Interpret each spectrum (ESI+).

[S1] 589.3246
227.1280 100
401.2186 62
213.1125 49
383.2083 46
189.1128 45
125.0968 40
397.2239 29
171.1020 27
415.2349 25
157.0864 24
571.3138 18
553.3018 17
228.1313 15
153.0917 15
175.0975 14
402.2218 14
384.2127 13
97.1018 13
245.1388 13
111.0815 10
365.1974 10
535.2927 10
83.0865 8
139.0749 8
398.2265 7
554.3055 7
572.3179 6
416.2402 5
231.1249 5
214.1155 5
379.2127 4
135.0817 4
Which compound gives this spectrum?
Tentative composition C29H49O12+. This ion alone may not settle the call. Confidence 0.77. Observed at 337 s.
Annotated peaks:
83.0865 C6H11+
97.1018 C7H13+
111.0815 C7H11O+
125.0968 C8H13O+
135.0817 C9H11O+
139.0749 C8H11O2+
153.0917 C9H13O2+
157.0864 C8H13O3+
171.1020 C9H15O3+
175.0975 C8H15O4+
189.1128 C9H17O4+
213.1125 C11H17O4+
227.1280 C12H19O4+
231.1249 C11H19O5+
245.1388 C12H21O5+
365.1974 C20H29O6+
379.2127 C21H31O6+
383.2083 C20H31O7+
397.2239 C21H33O7+
401.2186 C20H33O8+
415.2349 C21H35O8+
535.2927 C29H43O9+
553.3018 C29H45O10+
571.3138 C29H47O11+

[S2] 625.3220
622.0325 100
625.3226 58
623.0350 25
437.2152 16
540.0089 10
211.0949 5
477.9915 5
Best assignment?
Tentative composition C30H50NaO12+. A better scan would help confirm this. Much of the strong signal is not assigned to this ion. Observed at 349 s.

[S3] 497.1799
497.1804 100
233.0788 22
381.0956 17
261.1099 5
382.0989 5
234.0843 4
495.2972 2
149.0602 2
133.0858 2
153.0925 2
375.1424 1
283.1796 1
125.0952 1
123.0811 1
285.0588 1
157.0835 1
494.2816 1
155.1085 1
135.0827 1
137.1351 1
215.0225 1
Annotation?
Likely formula C25H30O9 ([M+Na]+, ion C25H30NaO9+). Class: Benzene and substituted derivatives. Confidence 0.88. Observed at 339 s.
Annotated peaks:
123.0811 C8H11O+
133.0858 C6H13O3+
149.0602 C9H9O2+
153.0925 C9H13O2+
155.1085 C9H15O2+
157.0835 C6H14NaO3+
381.0956 C19H18NaO7+
497.1804 C25H30NaO9+ precursor

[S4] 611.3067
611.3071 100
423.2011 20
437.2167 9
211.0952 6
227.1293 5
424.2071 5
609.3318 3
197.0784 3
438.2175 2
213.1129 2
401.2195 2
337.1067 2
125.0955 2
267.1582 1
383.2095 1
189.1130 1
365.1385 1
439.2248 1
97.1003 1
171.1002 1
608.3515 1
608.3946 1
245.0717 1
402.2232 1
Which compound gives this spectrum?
Tentative composition C29H48NaO12+. Observed at 338 s.
Annotated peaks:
97.1003 C7H13+
189.1130 C9H17O4+
197.0784 C8H14NaO4+
213.1129 C11H17O4+
227.1293 C12H19O4+
365.1385 C13H26NaO10+
383.2095 C20H31O7+
611.3071 C29H48NaO12+ precursor

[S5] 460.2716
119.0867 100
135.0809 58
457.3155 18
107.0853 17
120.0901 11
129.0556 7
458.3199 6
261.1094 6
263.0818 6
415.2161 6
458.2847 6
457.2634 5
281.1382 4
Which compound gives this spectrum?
Tentative composition C26H38NO6+. A better scan would help confirm this. Confidence 0.84. Observed at 348 s.
Annotated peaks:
107.0853 C8H11+
119.0867 C9H11+
129.0556 C6H9O3+
135.0809 C9H11O+
261.1094 C15H17O4+
281.1382 C15H21O5+
415.2161 C24H31O6+

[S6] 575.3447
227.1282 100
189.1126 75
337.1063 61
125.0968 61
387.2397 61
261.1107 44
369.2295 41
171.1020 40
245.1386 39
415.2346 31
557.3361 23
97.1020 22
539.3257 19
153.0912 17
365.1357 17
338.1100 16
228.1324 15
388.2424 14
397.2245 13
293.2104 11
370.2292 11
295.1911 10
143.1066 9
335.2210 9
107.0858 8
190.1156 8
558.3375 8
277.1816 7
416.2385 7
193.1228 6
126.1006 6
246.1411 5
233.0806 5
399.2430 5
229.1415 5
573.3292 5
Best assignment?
Tentative composition C29H51O11+. Observed at 342 s.
Annotated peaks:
97.1020 C7H13+
107.0858 C8H11+
125.0968 C8H13O+
143.1066 C8H15O2+
153.0912 C9H13O2+
171.1020 C9H15O3+
189.1126 C9H17O4+
193.1228 C12H17O2+
227.1282 C12H19O4+
229.1415 C12H21O4+
233.0806 C13H13O4+
245.1386 C12H21O5+
261.1107 C15H17O4+
277.1816 C17H25O3+
293.2104 C18H29O3+
295.1911 C17H27O4+
335.2210 C20H31O4+
369.2295 C20H33O6+
387.2397 C20H35O7+
397.2245 C21H33O7+
415.2346 C21H35O8+
539.3257 C29H47O9+
557.3361 C29H49O10+

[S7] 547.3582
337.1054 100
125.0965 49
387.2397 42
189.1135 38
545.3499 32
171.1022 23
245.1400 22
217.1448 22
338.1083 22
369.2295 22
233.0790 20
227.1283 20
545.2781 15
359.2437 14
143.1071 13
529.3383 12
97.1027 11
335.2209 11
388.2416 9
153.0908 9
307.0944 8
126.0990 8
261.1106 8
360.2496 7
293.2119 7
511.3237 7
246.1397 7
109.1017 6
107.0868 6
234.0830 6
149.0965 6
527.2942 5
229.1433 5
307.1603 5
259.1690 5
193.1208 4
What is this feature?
Fragments with one fitting formula: 107.0868 C8H11+, 97.1027 C7H13+. Formula: undetermined. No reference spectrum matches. Observed at 336 s.

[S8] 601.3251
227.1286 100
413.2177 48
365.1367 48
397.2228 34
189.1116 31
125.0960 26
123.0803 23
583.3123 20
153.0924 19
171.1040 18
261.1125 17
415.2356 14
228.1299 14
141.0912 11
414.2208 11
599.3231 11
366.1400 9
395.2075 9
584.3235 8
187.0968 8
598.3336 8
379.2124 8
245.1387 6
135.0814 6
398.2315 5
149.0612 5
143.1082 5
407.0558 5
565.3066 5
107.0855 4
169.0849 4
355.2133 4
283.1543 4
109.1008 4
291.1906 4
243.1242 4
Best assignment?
Likely formula C30H48O12 ([M+H]+, ion C30H49O12+). A better scan would help confirm this. Confidence 0.85. Observed at 341 s.
Annotated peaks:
107.0855 C8H11+
109.1008 C8H13+
123.0803 C8H11O+
125.0960 C8H13O+
135.0814 C9H11O+
141.0912 C8H13O2+
143.1082 C8H15O2+
149.0612 C9H9O2+
153.0924 C9H13O2+
169.0849 C9H13O3+
187.0968 C9H15O4+
189.1116 C9H17O4+
227.1286 C12H19O4+
243.1242 C12H19O5+
245.1387 C12H21O5+
261.1125 C15H17O4+
283.1543 C15H23O5+
355.2133 C19H31O6+
379.2124 C21H31O6+
395.2075 C21H31O7+
397.2228 C21H33O7+
413.2177 C21H33O8+
415.2356 C21H35O8+
565.3066 C30H45O10+
583.3123 C30H47O11+

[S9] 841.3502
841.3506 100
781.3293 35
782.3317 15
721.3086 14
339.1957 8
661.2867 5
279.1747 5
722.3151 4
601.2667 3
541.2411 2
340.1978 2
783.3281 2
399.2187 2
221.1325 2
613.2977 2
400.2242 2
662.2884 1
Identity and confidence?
Precursor loses C2H4O2 to 781.3293, C6H12O6 to 661.2867. Formula: undetermined. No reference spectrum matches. Observed at 342 s.

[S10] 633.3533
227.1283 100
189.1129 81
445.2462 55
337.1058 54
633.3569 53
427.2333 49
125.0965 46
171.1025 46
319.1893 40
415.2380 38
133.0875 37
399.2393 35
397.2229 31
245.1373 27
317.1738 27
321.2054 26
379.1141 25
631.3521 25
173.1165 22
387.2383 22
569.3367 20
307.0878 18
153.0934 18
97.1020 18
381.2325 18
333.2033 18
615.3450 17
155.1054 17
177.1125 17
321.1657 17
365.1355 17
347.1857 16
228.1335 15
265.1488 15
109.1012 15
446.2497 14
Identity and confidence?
Tentative composition C31H53O13+. Confidence 0.74. Observed at 335 s.
Annotated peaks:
97.1020 C7H13+
109.1012 C8H13+
125.0965 C8H13O+
133.0875 C6H13O3+
155.1054 C9H15O2+
171.1025 C9H15O3+
173.1165 C9H17O3+
177.1125 C8H17O4+
189.1129 C9H17O4+
227.1283 C12H19O4+
245.1373 C12H21O5+
307.0878 C8H19O12+
317.1738 C19H25O4+
319.1893 C19H27O4+
321.1657 C25H21+
321.2054 C19H29O4+
333.2033 C20H29O4+
337.1058 C20H17O5+
347.1857 C20H27O5+
387.2383 C20H35O7+
397.2229 C21H33O7+
399.2393 C21H35O7+
415.2380 C21H35O8+
427.2333 C22H35O8+
445.2462 C22H37O9+
569.3367 C30H49O10+
615.3450 C31H51O12+

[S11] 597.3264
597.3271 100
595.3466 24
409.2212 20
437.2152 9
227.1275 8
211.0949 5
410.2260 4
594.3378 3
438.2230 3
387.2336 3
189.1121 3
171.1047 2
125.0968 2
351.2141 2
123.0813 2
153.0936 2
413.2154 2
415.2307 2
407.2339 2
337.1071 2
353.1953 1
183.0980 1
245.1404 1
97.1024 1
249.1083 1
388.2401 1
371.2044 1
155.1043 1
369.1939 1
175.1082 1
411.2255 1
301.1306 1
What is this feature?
The ion is C29H50NaO11+. Class: Glycerolipids. Confidence 0.98. Observed at 343 s.
Annotated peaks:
97.1024 C7H13+
123.0813 C8H11O+
125.0968 C8H13O+
155.1043 C7H16NaO2+
175.1082 C10H16NaO+
183.0980 C8H16NaO3+
189.1121 C9H17O4+
245.1404 C12H21O5+
249.1083 C12H18NaO4+
301.1306 C14H21O7+
337.1071 C11H22NaO10+
369.1939 C19H29O7+
437.2152 C21H34NaO8+
597.3271 C29H50NaO11+ precursor

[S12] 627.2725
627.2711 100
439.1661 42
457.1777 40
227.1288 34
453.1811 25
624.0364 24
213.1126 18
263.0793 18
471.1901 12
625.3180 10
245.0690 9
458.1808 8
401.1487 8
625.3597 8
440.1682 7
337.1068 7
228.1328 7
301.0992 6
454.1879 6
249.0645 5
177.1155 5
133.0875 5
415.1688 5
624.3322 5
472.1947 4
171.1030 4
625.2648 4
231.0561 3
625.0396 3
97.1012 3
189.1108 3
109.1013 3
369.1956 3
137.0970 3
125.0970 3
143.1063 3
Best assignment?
Tentative composition C29H48KO12+. This ion alone may not settle the call. Observed at 338 s.

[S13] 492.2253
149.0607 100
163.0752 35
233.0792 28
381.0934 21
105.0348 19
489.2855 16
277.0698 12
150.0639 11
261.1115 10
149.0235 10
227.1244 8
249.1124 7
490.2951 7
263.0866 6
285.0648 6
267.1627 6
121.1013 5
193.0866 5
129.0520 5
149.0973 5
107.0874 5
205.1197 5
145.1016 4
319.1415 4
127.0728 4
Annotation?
Likely formula C25H30O9 ([M+NH4]+, ion C25H34NO9+). Class: Benzene and substituted derivatives. This ion alone may not settle the call. Confidence 0.86. Observed at 342 s.
Annotated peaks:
105.0348 C7H5O+
107.0874 C8H11+
121.1013 C9H13+
145.1016 C11H13+
149.0235 C8H5O3+
149.0607 C9H9O2+
149.0973 C10H13O+
163.0752 C10H11O2+
193.0866 C11H13O3+
233.0792 C13H13O4+
249.1124 C14H17O4+
261.1115 C15H17O4+
263.0866 C21H11+
277.0698 C14H13O6+

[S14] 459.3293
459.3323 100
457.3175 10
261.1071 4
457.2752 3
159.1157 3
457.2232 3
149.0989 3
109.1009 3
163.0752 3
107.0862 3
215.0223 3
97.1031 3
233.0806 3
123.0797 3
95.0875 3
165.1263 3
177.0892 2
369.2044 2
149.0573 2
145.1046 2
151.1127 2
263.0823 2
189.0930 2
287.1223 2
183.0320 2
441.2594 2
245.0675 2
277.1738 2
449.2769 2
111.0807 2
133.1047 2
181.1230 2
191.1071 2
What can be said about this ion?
Fragments with one fitting formula: 107.0862 C8H11+, 97.1031 C7H13+, 95.0875 C7H11+. Formula: undetermined. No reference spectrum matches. Observed at 337 s.

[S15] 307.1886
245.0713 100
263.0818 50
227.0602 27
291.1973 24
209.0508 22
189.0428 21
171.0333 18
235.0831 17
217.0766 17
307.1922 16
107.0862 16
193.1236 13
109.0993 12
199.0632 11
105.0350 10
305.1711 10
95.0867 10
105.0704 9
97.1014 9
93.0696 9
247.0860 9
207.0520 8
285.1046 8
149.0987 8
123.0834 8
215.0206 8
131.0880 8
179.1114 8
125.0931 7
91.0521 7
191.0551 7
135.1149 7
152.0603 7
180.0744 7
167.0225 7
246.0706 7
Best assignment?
Fragments with one fitting formula: 107.0862 C8H11+, 97.1014 C7H13+, 95.0867 C7H11+. Formula: undetermined. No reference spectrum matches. Observed at 343 s.

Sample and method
Source: Homo sapiens
Instrument: maXis
Preparation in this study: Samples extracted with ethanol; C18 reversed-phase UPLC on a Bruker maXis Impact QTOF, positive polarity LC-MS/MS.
Sample metadata: material: oral cavity swab; clinical group: healthy late preterm infant; method: C18 RP-UPLC maXis Impact positive mode
MassIVE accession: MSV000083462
